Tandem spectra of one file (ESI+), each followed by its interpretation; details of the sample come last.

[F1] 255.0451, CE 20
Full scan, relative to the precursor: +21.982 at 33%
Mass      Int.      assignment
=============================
88.0218   650       C3H6NS+ (loss of C4H9NO4S)
122.0285  387       C3H8NO2S+ (loss of C4H7NO2S)
134.0280  999       C4H8NO2S+ (loss of C3H7NO2S)
Interpretation: Tentatively Djenkolic Acid, NC(CSCSCC(N)C(=O)O)C(=O)O or a related isomer (C7H14N2O4S2, [M+H]+). Class: Carboxylic acids and derivatives. RT = 11.6 min.
Chance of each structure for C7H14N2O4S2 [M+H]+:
  0.46 Djenkolic Acid, NC(CSCSCC(N)C(=O)O)C(=O)O
  0.24 NC(CCSSCC(N)C(=O)O)C(=O)O
  0.08 O=C(O)C(CS)NCNC(CS)C(=O)O
  0.04 CC(SSCC(N)C(=O)O)C(N)C(=O)O
  0.03 O=C(O)CSCNCNCSCC(=O)O
  0.15 other

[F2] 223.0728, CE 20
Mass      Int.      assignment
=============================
88.0219   999       C3H6NS+ (loss of C4H9NO4)
134.0276  907       C4H8NO2S+ (loss of C3H7NO2)
Interpretation: [M+H]+ of C7H14N2O4S, probably Cystathionine, NC(CCSCC(N)C(=O)O)C(=O)O. Class: Carboxylic acids and derivatives. RT = 11.8 min.
Chance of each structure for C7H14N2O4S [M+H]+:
  0.90 Cystathionine, NC(CCSCC(N)C(=O)O)C(=O)O
  0.10 other

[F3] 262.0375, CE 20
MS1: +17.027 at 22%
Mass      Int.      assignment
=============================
98.9758   424       H3O4S+ (loss of C9H9NO2)
136.0764  999       C8H10NO+ tyrosine immonium
216.0333  483       C8H10NO4S+ (loss of CH2O2)
260.2228  362
Interpretation: [M+H]+ of C9H11NO6S, probably tyrosine O-sulfate, NC(Cc1ccc(OS(=O)(=O)O)cc1)C(=O)O. Class: Carboxylic acids and derivatives. RT = 11.1 min.
Chance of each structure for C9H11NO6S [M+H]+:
  0.73 tyrosine O-sulfate, NC(Cc1ccc(OS(=O)(=O)O)cc1)C(=O)O
  0.27 other

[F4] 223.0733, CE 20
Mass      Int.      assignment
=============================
88.0212   999       C3H6NS+ (loss of C4H9NO4)
134.0284  828       C4H8NO2S+ (loss of C3H7NO2)
Interpretation: [M+H]+ of C7H14N2O4S, probably Cystathionine, NC(CCSCC(N)C(=O)O)C(=O)O. Class: Carboxylic acids and derivatives. RT = 11.9 min.
Chance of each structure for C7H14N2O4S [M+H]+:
  0.90 Cystathionine, NC(CCSCC(N)C(=O)O)C(=O)O
  0.10 other

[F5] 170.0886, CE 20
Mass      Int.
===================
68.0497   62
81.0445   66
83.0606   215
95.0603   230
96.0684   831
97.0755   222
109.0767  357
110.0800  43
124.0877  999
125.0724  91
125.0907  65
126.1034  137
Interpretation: By mass alone: 109.0767 C6H9N2+. No formula scored well. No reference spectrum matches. RT = 11.8 min

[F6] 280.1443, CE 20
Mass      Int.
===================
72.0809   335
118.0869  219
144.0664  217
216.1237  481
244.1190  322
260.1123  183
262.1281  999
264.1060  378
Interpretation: By mass alone: 118.0869 C5H12NO2+, 72.0809 C4H10N+. No formula scored well. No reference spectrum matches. RT = 11.0 min

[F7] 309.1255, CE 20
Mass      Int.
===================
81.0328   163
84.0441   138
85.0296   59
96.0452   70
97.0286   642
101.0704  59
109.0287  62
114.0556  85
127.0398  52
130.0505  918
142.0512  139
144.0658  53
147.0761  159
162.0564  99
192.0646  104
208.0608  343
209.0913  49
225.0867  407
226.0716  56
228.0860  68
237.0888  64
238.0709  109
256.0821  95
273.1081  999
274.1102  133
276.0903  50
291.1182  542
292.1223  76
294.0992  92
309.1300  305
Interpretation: By mass alone: 147.0761 C5H11N2O3+, 130.0505 C5H8NO3+, 114.0556 C5H8NO2+, 101.0704 C4H9N2O+, 85.0296 C4H5O2+. No formula scored well. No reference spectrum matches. RT = 10.9 min

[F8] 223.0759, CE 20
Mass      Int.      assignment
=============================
88.0218   999       C3H6NS+ (loss of C4H9NO4)
134.0280  792       C4H8NO2S+ (loss of C3H7NO2)
Interpretation: [M+H]+ of C7H14N2O4S, probably Cystathionine, NC(CCSCC(N)C(=O)O)C(=O)O. Class: Carboxylic acids and derivatives. RT = 11.8 min.
Chance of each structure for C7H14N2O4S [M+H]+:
  0.90 Cystathionine, NC(CCSCC(N)C(=O)O)C(=O)O
  0.10 other

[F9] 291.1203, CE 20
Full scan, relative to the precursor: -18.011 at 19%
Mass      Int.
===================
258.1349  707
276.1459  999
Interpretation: Tentative composition C11H19N2O7+. This ion alone may not settle the call. Some main peaks are unassigned, so the spectrum may be mixed. RT = 11.0 min

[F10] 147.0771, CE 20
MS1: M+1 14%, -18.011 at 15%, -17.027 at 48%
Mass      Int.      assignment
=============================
84.0445   999       C4H6NO+ (loss of CH5NO2)
130.0506  454       C5H8NO3+ (loss of NH3)
Interpretation: Ion C5H11N2O3+, likely [M+H]+ of C5H10N2O3; structure open. RT = 11.4 min.
Chance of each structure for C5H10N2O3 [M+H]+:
  0.44 Glutamine, NC(=O)CCC(N)C(=O)O
  0.56 other

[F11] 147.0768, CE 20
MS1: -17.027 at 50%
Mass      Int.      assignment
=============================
84.0443   999       C4H6NO+ (loss of CH5NO2)
130.0507  406       C5H8NO3+ (loss of NH3)
Interpretation: Ion C5H11N2O3+, likely [M+H]+ of C5H10N2O3; structure open. RT = 11.2 min.
Chance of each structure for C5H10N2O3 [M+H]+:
  0.44 Glutamine, NC(=O)CCC(N)C(=O)O
  0.56 other

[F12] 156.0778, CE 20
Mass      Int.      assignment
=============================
83.0603   454       C4H7N2+ (loss of C2H3NO2)
110.0720  999       C5H8N3+ (loss of CH2O2)
111.0558  730       C5H7N2O+ (loss of CH3NO)
Interpretation: Ion C6H10N3O2+, likely [M+H]+ of C6H9N3O2; structure open. RT = 11.0 min.
Chance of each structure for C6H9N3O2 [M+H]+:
  0.32 histidine, NC(Cc1c[nH]cn1)C(=O)O
  0.06 2-amino-1,3-diazabicyclo[3.2.0]hept-2-ene-7-carboxylic acid, NC1=NCC2CC(C(=O)O)N12
  0.62 other

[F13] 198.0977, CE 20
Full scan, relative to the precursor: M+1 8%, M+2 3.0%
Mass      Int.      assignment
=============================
69.0330   604       C4H5O+ (loss of C2H11NO5)
81.0335   999       C5H5O+ (loss of CH11NO5)
85.0282   920       C4H5O2+ (loss of C2H11NO4)
109.0289  929       C6H5O2+ (loss of H11NO4)
Interpretation: Tentative composition C6H16NO6+. RT = 10.9 min.
Chance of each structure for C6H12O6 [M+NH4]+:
  0.38 myo-Inositol, OC1C(O)C(O)C(O)C(O)C1O
  0.62 other

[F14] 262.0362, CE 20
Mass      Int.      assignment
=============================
98.9747   999       H3O4S+ (loss of C9H9NO2)
136.0757  917       C8H10NO+ tyrosine immonium
216.0335  826       C8H10NO4S+ (loss of CH2O2)
Interpretation: [M+H]+ of C9H11NO6S, probably tyrosine O-sulfate, NC(Cc1ccc(OS(=O)(=O)O)cc1)C(=O)O. RT = 11.2 min.
Chance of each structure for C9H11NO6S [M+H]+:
  0.73 tyrosine O-sulfate, NC(Cc1ccc(OS(=O)(=O)O)cc1)C(=O)O
  0.27 other

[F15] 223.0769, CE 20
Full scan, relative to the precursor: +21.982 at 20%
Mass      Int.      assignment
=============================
88.0213   999       C3H6NS+ (loss of C4H9NO4)
134.0276  873       C4H8NO2S+ (loss of C3H7NO2)
Interpretation: [M+H]+ of C7H14N2O4S, probably Cystathionine, NC(CCSCC(N)C(=O)O)C(=O)O. Class: Carboxylic acids and derivatives. This scan alone may not settle the call. RT = 11.8 min.
Chance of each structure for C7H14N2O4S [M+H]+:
  0.82 Cystathionine, NC(CCSCC(N)C(=O)O)C(=O)O
  0.18 other

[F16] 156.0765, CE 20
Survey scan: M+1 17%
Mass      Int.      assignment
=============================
98.9750   259
110.0716  999       C5H8N3+ (loss of CH2O2)
111.0553  416       C5H7N2O+ (loss of CH3NO)
Interpretation: Ion C6H10N3O2+, likely [M+H]+ of C6H9N3O2; structure open. RT = 11.0 min.
Chance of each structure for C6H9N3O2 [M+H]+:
  0.32 histidine, NC(Cc1c[nH]cn1)C(=O)O
  0.05 2-amino-2-(1-methylimidazol-2-yl)acetic acid, Cn1ccnc1C(N)C(=O)O
  0.63 other

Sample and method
Organism or sample type: Homo sapiens
Mass spectrometer: Bruker Impact II QqTOF
Study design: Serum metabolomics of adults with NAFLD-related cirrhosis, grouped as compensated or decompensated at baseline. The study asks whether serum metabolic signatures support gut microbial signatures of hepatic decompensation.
Clinical group: decompensated NAFLD-related cirrhosis
Material: serum
Method: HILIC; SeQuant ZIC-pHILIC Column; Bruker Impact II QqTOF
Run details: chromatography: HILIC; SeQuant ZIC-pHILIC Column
Project: Cirrhosis-related metabolomics study
